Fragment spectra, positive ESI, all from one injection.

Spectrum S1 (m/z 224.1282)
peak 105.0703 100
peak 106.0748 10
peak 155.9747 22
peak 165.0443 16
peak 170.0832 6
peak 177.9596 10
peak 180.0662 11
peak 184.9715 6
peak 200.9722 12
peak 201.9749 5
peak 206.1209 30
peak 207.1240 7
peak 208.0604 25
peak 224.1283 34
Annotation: Ion formula C12H18NO3+; adduct and structure open. RT = 54 s

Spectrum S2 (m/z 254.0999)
peak 87.0446 67 C4H7O2+
peak 89.0610 4
peak 101.0607 7 C5H9O2+
peak 105.0703 21 C8H9+
peak 172.0968 100 C8H14NO3+ loss of C2H3NaO2
peak 173.1004 16
peak 186.1138 7 C9H16NO3+ loss of CHNaO2
peak 186.9925 5
peak 213.9227 23
peak 231.9361 5
peak 232.9319 10
peak 236.1279 31
peak 250.9412 5
peak 254.0997 20 C10H17NNaO5+ precursor
Annotation: Likely formula C10H17NO5 ([M+Na]+, ion C10H17NNaO5+). A better scan would help confirm this. Confidence 0.71. RT = 55 s.
Possible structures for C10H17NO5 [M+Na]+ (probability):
  2-[acetyl(2-acetyloxyethyl)amino]ethyl acetate, CC(=O)OCCN(CCOC(C)=O)C(C)=O (0.29)
  something else (0.71)

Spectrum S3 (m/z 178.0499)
peak 91.0557 4
peak 95.0496 7 C6H7O+ loss of C3HNO2
peak 105.0705 5
peak 119.0495 10 C8H7O+ loss of CHNO2
peak 122.0603 10 C7H8NO+ loss of C2O2
peak 135.0331 8
peak 150.0550 100 C8H8NO2+ loss of CO
peak 151.0585 9
peak 155.9747 5
peak 165.0444 14
peak 172.9546 4
peak 178.0499 36 C9H8NO3+ precursor
Annotation: Likely formula C9H7NO3 ([M+H]+, ion C9H8NO3+). A better scan would help confirm this. Confidence 0.77. RT = 55 s.
Possible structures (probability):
  5-Methoxyisatin, COc1ccc2c(c1)C(=O)C(=O)N2 as [M+H]+ (0.07)
  2-Hydroxy-7-methoxy-2H-1,4-benzoxazin-3(4H)-one, COc1ccc2c(c1)OC(O)C(=O)N2 as [M+H-H2O]+ (0.03)
  something else (0.90)

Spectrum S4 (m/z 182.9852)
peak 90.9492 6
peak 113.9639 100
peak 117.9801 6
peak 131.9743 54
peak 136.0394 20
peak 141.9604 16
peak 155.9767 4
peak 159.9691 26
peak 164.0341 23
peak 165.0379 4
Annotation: Reads as inorganic or metal-containing ion. Confidence 0.80. RT = 56 s

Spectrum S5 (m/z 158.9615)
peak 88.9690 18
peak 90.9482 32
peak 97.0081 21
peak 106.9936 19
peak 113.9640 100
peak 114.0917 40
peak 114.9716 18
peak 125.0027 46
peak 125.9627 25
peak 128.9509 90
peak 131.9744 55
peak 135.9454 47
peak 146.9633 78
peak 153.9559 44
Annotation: Reads as inorganic or metal-containing ion. Confidence 0.80. RT = 58 s

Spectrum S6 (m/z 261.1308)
peak 87.0453 5 C4H7O2+
peak 101.0608 5 C5H9O2+
peak 102.9720 3
peak 111.0452 7 C6H7O2+
peak 125.9629 4
peak 149.0250 4
peak 155.0706 34 C8H11O3+
peak 173.0835 15
peak 237.9111 6
peak 258.0309 4
peak 261.1307 100 C10H22NaO6+ precursor
Annotation: Likely pentaethylene glycol, OCCOCCOCCOCCOCCO (C10H22O6, [M+Na]+). Another ion of the same compound would help confirm this. Confidence 0.83. RT = 58 s

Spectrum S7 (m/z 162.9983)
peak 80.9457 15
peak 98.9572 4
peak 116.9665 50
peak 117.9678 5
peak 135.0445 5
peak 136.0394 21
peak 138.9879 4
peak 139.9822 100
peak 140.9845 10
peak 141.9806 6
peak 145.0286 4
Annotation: Reads as inorganic or metal-containing ion. Confidence 0.80. RT = 59 s

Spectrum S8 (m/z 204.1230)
peak 79.0549 15 C6H7+
peak 87.0446 73 C4H7O2+
peak 93.0713 9
peak 101.0602 72 C5H9O2+
peak 105.0704 17 C8H9+ loss of CH9NO4
peak 121.0651 27 C8H9O+ loss of CH9NO3
peak 130.0863 28 C6H12NO2+ loss of C3H6O2
peak 144.0829 14
peak 144.1022 15 C7H14NO2+ loss of C2H4O2
peak 146.0602 81
peak 158.0835 23
peak 181.9536 8
peak 188.0706 100
peak 204.1262 13 C9H18NO4+ precursor
Annotation: Tentative composition C9H18NO4+. Confidence 0.57. RT = 59 s

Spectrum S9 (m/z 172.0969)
peak 83.0506 8
peak 87.0446 100 C4H7O2+ loss of C4H7NO
peak 88.0483 6
peak 89.0715 11
peak 100.1126 7 C6H14N+ loss of C2O3
peak 101.0602 10 C5H9O2+ loss of C3H5NO
peak 111.0457 15
peak 125.9629 5
peak 128.1436 5
peak 129.0549 11 C6H9O3+ loss of C2H5N
peak 130.9664 7
peak 148.9771 21
peak 155.0703 19 C8H11O3+ loss of NH3
peak 172.0970 25 C8H14NO3+ precursor
Annotation: Tentative composition C8H14NO3+. A better scan would help confirm this. Confidence 0.78. RT = 60 s

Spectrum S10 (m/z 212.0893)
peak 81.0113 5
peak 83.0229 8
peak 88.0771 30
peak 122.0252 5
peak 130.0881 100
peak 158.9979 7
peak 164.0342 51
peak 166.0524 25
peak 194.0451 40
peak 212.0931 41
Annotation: Ion formula C8H15NNaO4+; adduct and structure open. A better scan would help confirm this. Some main peaks are unassigned, so the spectrum may be mixed. RT = 60 s

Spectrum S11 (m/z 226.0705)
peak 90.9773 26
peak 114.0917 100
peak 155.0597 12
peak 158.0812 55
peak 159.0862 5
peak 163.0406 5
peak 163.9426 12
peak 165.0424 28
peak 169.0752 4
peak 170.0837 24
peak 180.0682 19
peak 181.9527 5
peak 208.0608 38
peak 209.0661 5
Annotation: Tentative composition C10H12NO5+. RT = 60 s

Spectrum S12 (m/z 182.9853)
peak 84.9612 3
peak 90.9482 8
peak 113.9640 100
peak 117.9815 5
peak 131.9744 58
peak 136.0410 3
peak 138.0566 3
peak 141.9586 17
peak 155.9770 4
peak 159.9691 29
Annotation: Reads as inorganic or metal-containing ion. Confidence 0.80. RT = 62 s

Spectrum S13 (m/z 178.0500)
peak 91.0549 6 C7H7+ loss of C2HNO3
peak 95.0507 7
peak 105.0704 10
peak 119.0495 18 C8H7O+ loss of CHNO2
peak 122.0618 11
peak 135.0316 9
peak 150.0550 100 C8H8NO2+ loss of CO
peak 151.0584 13
peak 155.9767 4
peak 165.0421 13 C8H7NO3+•
peak 172.9538 5
peak 174.9874 4
peak 178.0498 36 C9H8NO3+ precursor
Annotation: Ion formula C9H8NO3+; adduct and structure open. A better scan would help confirm this. Confidence 0.94. RT = 62 s.
Possible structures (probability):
  5-Methoxyisatin, COc1ccc2c(c1)C(=O)C(=O)N2 as [M+H]+ (0.09)
  2-Hydroxy-7-methoxy-2H-1,4-benzoxazin-3(4H)-one, COc1ccc2c(c1)OC(O)C(=O)N2 as [M+H-H2O]+ (0.03)
  something else (0.88)

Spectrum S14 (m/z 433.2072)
peak 83.0506 6
peak 111.0457 11
peak 129.0563 5
peak 155.0703 100 C8H11O3+
peak 156.0760 8
peak 173.0809 19 C8H13O4+
peak 217.1074 14 C10H17O5+
peak 389.1833 9 C18H29O9+ loss of C2H4O
peak 433.2071 32 C20H33O10+ precursor
Annotation: [M+H]+ of C20H32O10; best candidate, uncertain: 1,4,7,14,17,20-hexaoxacyclohexacosane-8,13,21,26-tetrone, O=C1CCCCC(=O)OCCOCCOC(=O)CCCCC(=O)OCCOCCO1. Confidence 0.66. RT = 63 s.
Possible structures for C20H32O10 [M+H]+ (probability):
  1,4,7,14,17,20-hexaoxacyclohexacosane-8,13,21,26-tetrone, O=C1CCCCC(=O)OCCOCCOC(=O)CCCCC(=O)OCCOCCO1 (0.66)
  something else (0.34)

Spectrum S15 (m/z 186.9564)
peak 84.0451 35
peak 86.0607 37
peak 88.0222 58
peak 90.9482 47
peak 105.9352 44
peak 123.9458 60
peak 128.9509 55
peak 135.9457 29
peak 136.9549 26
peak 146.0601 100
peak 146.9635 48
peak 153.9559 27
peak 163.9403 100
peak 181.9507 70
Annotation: Reads as inorganic or metal-containing ion. Confidence 0.80. RT = 63 s

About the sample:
Organism or sample type: Zea mays
Mass spectrometer: Q-Exactive
This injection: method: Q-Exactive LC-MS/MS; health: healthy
Study: 3D-Maize I
